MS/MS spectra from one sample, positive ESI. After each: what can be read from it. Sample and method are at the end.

{"id": "F1", "pepmass": 194.1177, "charge": "1+", "data": [[58.0649, 38, "C3H8N+"], [59.0726, 3], [82.9330, 5], [91.0539, 5, "C7H7+"], [107.0488, 33, "C7H7O+ loss of C4H9NO"], [110.0596, 3], [114.9704, 3], [118.9540, 7], [120.0437, 2], [122.0597, 3], [128.8628, 2], [128.9864, 5], [131.0852, 16, "C10H11+ loss of CH5NO2"], [135.0438, 100, "C8H7O2+ loss of C3H9N"], [142.9780, 3], [148.0389, 5], [159.0805, 7, "C11H11O+ loss of H2O + NH3"]]}
Interpretation: Tentatively (4-carboxyphenyl)methyl-trimethylazanium, C[N+](C)(C)Cc1ccc(C(=O)O)cc1 or a related isomer (C11H16NO2, [M]+). Eluted at 203 s.
Chance of each structure for C11H16NO2 [M]+: (4-carboxyphenyl)methyl-trimethylazanium, C[N+](C)(C)Cc1ccc(C(=O)O)cc1, p=44%; (3-carboxyphenyl)methyl-trimethylazanium, C[N+](C)(C)Cc1cccc(C(=O)O)c1, p=6%; none of these, p=50%

{"id": "F2", "pepmass": 343.1286, "charge": "1+", "data": [[121.0644, 6, "C8H9O+"], [176.0699, 7, "C10H10NO2+"], [183.0681, 6], [184.0749, 19, "C12H10NO+"], [196.0751, 25, "C13H10NO+"], [208.0749, 17, "C14H10NO+"], [212.0704, 72, "C13H10NO2+"], [222.0564, 10], [224.0705, 90, "C14H10NO2+"], [225.0560, 7], [225.0787, 29, "C14H11NO2+•"], [226.0862, 7, "C14H12NO2+"], [240.0652, 87, "C14H10NO3+"], [241.0724, 15, "C14H11NO3+•"], [242.0818, 7], [252.0652, 62, "C15H10NO3+ loss of C3H9NO2"], [253.0732, 100, "C15H11NO3+•"], [254.0807, 16, "C15H12NO3+ loss of C3H7NO2"], [268.0597, 51, "C15H10NO4+ loss of C3H9NO"], [269.0659, 12], [269.0936, 14], [280.0604, 32, "C16H10NO4+ loss of C2H9NO"]]}
Interpretation: Ion formula probably C18H19N2O5+. Eluted at 206 s.

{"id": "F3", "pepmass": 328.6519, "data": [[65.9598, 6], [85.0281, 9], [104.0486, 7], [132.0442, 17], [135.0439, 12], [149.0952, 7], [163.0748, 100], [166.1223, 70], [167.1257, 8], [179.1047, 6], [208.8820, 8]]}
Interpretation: By mass alone: 104.0486 C7H6N+, 85.0281 C4H5O2+. No confident formula. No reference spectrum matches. Eluted at 211 s.

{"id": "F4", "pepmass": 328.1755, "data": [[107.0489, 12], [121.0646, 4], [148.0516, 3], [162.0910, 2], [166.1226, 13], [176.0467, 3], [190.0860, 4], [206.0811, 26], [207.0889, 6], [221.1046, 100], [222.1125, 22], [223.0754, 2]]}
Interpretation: Mass differences fit C6H10O5 to 166.1226. Ranked ion formulas (unconfirmed): C16H26NO6+ (score 0.54, explains 75%). If C16H26NO6+: main product ions: 222.1125 C12H16NO3+, 166.1226 C10H16NO+, 121.0646 C8H9O+, 107.0489 C7H7O+. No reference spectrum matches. Eluted at 211 s.

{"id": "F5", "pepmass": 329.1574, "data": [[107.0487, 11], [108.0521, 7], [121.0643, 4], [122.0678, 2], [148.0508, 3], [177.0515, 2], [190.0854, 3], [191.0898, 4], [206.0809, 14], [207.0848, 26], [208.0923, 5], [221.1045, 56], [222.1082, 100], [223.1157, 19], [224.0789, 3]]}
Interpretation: The ion is C19H22NO4+. What was isolated is the M+1 isotope of that ion. Eluted at 212 s.

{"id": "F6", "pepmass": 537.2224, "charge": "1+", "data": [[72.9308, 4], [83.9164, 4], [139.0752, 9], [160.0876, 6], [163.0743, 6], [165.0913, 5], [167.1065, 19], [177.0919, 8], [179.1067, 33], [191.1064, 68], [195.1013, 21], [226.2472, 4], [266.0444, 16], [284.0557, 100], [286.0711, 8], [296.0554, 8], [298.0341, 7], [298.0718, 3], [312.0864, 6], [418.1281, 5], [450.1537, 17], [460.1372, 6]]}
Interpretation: By mass alone: 167.1065 C10H15O2+, 139.0752 C8H11O2+. No confident formula. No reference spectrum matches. Eluted at 216 s.

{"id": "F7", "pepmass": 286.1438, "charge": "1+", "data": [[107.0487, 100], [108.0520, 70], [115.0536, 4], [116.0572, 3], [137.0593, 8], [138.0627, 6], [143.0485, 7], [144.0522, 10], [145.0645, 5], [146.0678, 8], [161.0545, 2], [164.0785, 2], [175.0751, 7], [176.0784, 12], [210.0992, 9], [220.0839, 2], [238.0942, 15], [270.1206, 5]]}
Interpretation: The ion is C17H20NO3+. Some main peaks are unassigned, so the spectrum may be mixed. Eluted at 219 s.

{"id": "F8", "pepmass": 270.1104, "charge": "1+", "data": [[68.9533, 3], [74.9594, 2], [132.0421, 3], [144.0419, 5, "C7H7NNaO+"], [145.0497, 28, "C7H8NNaO+•"], [172.0367, 17, "C8H7NNaO2+ loss of C6H10O"], [173.0448, 100, "C8H8NNaO2+•"]]}
Interpretation: Ion C14H17NNaO3+, likely [M+Na]+ of C14H17NO3; structure open. This ion alone may not settle the call. Eluted at 223 s.

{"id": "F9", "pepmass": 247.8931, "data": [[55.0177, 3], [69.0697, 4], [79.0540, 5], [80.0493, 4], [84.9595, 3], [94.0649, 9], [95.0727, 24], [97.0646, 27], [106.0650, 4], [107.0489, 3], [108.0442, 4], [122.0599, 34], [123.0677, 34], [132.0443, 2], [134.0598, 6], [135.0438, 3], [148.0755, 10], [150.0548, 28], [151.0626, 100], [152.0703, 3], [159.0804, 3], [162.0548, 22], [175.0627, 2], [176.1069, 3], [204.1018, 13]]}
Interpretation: No confident formula. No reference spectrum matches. Eluted at 224 s.

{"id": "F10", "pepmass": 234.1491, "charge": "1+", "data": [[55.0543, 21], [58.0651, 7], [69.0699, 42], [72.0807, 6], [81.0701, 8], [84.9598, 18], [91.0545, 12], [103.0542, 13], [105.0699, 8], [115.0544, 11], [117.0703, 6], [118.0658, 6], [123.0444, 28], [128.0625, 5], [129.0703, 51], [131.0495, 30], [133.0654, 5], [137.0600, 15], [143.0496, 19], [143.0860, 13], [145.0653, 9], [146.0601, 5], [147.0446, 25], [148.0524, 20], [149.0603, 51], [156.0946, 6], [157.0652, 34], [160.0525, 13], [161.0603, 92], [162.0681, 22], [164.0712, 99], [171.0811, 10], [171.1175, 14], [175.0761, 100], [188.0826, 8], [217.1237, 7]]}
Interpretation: Mass differences fit C3H9NO2 to 143.0860. By mass alone: 115.0544 C9H7+, 105.0699 C8H9+, 103.0542 C8H7+, 91.0545 C7H7+, 81.0701 C6H9+, 72.0807 C4H10N+, 69.0699 C5H9+, 58.0651 C3H8N+, 55.0543 C4H7+. No confident formula. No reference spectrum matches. Eluted at 230 s.

{"id": "F11", "pepmass": 359.1237, "charge": "1+", "data": [[106.0645, 3], [107.0487, 13, "C7H7O+"], [122.0042, 3], [122.0597, 5, "C7H8NO+"], [132.0441, 9, "C8H6NO+"], [134.0599, 7, "C8H8NO+"], [135.0438, 18, "C8H7O2+"], [137.0592, 5, "C8H9O2+"], [150.0547, 100, "C8H8NO2+"], [152.0705, 31, "C8H10NO2+"], [164.0339, 19, "C8H6NO3+"], [177.0908, 7, "C11H13O2+"], [178.0964, 10], [180.0291, 51, "C8H6NO4+"], [194.0813, 24, "C10H12NO3+"], [205.1109, 5], [206.1139, 4], [222.1485, 4], [262.2561, 3], [281.1844, 3]]}
Interpretation: Ion formula probably C18H19N2O6+. Eluted at 236 s.

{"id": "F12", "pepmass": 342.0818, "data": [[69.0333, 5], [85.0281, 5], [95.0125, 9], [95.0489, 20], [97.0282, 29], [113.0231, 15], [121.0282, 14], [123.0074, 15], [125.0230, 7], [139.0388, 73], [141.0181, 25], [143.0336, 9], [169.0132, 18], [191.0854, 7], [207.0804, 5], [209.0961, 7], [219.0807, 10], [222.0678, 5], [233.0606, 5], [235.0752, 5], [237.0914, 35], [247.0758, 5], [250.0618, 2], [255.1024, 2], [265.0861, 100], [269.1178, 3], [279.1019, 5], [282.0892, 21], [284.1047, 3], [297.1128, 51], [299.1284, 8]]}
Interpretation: Ion C14H16NO9+, likely [M+NH4]+ of C14H12O9; structure open. Some main peaks are unassigned, so the spectrum may be mixed. Eluted at 237 s.

{"id": "F13", "pepmass": 449.2070, "charge": "1+", "data": [[82.0647, 4], [100.0622, 3], [107.0484, 100, "C7H7O+"], [108.0518, 39], [121.0642, 16, "C8H9O+"], [122.0591, 6, "C7H8NO+"], [122.0678, 5], [123.0629, 3], [124.0750, 25, "C7H10NO+"], [125.0785, 7], [138.0116, 2], [145.0642, 11, "C10H9O+"], [146.0675, 9], [193.9528, 3], [254.0901, 6], [255.1009, 7, "C16H15O3+"], [256.1031, 3], [270.1114, 3], [271.1156, 4], [272.0913, 9, "C15H14NO4+"], [273.0949, 10], [310.1068, 12, "C18H16NO4+"], [311.1105, 30], [342.7412, 3], [377.1546, 3], [379.1718, 19], [404.1491, 8, "C24H22NO5+ loss of C2H7N"], [405.1518, 76], [407.1674, 5]]}
Interpretation: Ion formula probably C26H29N2O5+. A better scan would help confirm this. Eluted at 242 s.

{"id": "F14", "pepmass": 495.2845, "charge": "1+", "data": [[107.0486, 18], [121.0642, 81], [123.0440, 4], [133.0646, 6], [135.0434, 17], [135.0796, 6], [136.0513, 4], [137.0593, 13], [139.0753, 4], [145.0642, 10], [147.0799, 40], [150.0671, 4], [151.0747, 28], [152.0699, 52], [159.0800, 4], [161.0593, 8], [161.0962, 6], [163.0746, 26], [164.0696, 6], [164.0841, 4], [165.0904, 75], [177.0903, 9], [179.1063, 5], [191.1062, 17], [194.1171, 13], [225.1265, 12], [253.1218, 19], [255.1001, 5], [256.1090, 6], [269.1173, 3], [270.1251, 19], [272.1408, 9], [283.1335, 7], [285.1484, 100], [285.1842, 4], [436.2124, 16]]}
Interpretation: By mass alone: 152.0699 C8H10NO2+, 121.0642 C8H9O+, 107.0486 C7H7O+. Ranked ion formulas (unconfirmed): C29H39N2O5+ (score 0.08, explains 96%). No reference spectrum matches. Eluted at 246 s.

{"id": "F15", "pepmass": 344.2216, "charge": "1+", "data": [[107.0489, 3], [121.0645, 16, "C8H9O+"], [123.0437, 100, "C7H7O2+"], [137.0594, 4], [143.0489, 6, "C10H7O+"], [147.0801, 7, "C10H11O+"], [151.0750, 19, "C9H11O2+"], [158.0722, 8], [159.0800, 2], [161.0594, 12, "C10H9O2+"], [163.0750, 14, "C10H11O2+"], [165.0907, 8, "C10H13O2+"], [174.0673, 13, "C11H10O2+•"], [177.0908, 5, "C11H13O2+"], [189.0906, 57, "C12H13O2+"], [190.0984, 4], [191.1062, 3], [256.1089, 2], [268.1088, 8], [284.1040, 6], [285.1482, 2], [299.1273, 10]]}
Interpretation: Ion formula probably C21H30NO3+. Eluted at 246 s.

{"id": "F16", "pepmass": 330.0969, "charge": "1+", "data": [[91.0538, 4], [119.0488, 14, "C8H7O+"], [121.0280, 8, "C7H5O2+"], [121.0644, 4, "C8H9O+"], [147.0437, 100, "C9H7O2+"], [164.0703, 18, "C9H10NO2+"], [167.0336, 56, "C8H7O4+"]]}
Interpretation: Ion C17H16NO6+, likely [M+H]+ of C17H15NO6; structure open. Eluted at 246 s.
Chance of each structure for C17H15NO6 [M+H]+: O=C(C=Cc1ccc(O)cc1)NC(C(=O)O)c1ccc(O)c(O)c1 (in silico), p=18%; none of these, p=82%

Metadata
Species: Piper fimbriulatum
Method: Orbitrap ID-X, LC-MS/MS
Data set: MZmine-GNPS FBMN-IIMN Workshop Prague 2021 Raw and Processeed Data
